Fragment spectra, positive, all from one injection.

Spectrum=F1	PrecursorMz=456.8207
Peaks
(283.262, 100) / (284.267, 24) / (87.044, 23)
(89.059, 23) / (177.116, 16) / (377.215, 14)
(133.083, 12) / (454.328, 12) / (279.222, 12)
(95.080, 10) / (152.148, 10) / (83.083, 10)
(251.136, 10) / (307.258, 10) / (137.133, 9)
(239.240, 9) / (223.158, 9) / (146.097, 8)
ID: Fragments with one fitting formula: 146.097 C10H12N+, 137.133 C10H17+, 89.059 C4H9O2+, 87.044 C4H7O2+. Possible markers: 89.059 (polyethylene glycol unit). Formula: undetermined. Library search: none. Observed at 448 s.

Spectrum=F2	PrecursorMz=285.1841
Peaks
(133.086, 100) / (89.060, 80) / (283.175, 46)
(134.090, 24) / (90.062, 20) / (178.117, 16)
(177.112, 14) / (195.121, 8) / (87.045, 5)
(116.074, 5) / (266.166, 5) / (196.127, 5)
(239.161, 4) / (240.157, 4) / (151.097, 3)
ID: Fragments with one fitting formula: 89.060 C4H9O2+. Possible markers: 89.060 (polyethylene glycol unit). Formula: undetermined. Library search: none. Observed at 143 s.

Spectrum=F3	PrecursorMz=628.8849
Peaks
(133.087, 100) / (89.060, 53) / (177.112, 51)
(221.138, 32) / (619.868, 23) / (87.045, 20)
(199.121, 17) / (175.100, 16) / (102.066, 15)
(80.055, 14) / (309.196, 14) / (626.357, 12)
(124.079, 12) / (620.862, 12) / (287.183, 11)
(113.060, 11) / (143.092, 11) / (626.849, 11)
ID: Fragments with one fitting formula: 143.092 C5H11N4O+, 113.060 C6H9O2+, 89.060 C4H9O2+, 87.045 C4H7O2+. Possible markers: 89.060 (polyethylene glycol unit). Formula: undetermined. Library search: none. Observed at 227 s.

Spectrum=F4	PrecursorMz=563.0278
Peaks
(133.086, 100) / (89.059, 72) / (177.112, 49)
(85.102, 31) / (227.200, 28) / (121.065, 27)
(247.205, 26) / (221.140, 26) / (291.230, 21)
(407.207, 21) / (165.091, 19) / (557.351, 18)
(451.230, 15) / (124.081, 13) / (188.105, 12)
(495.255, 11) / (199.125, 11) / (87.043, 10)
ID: Fragments with one fitting formula: 121.065 C8H9O+, 89.059 C4H9O2+, 87.043 C4H7O2+, 85.102 C6H13+. Possible markers: 89.059 (polyethylene glycol unit). Formula: undetermined. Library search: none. Observed at 375 s.

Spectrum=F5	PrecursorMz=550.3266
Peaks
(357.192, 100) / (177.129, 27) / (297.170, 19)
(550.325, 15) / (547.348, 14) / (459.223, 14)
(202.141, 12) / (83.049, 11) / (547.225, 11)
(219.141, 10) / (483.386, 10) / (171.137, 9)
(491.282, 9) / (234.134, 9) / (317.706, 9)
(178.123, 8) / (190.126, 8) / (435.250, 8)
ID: Fragments with one fitting formula: 83.049 C5H7O+. Formula: undetermined. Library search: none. Observed at 352 s.

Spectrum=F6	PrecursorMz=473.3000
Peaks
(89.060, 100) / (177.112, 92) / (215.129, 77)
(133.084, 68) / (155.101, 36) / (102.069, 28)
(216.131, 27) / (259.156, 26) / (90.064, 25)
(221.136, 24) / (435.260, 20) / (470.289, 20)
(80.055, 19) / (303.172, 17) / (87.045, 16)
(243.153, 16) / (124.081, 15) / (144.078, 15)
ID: Fragments with one fitting formula: 89.060 C4H9O2+, 87.045 C4H7O2+. Possible markers: 89.060 (polyethylene glycol unit). Formula: undetermined. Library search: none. Observed at 231 s.

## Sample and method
Organism: Homo sapiens
Mass spectrometer: maXis
Study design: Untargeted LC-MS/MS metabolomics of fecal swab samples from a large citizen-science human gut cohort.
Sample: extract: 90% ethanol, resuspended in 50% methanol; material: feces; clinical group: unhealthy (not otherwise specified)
Title: AmericanGut3K dataset
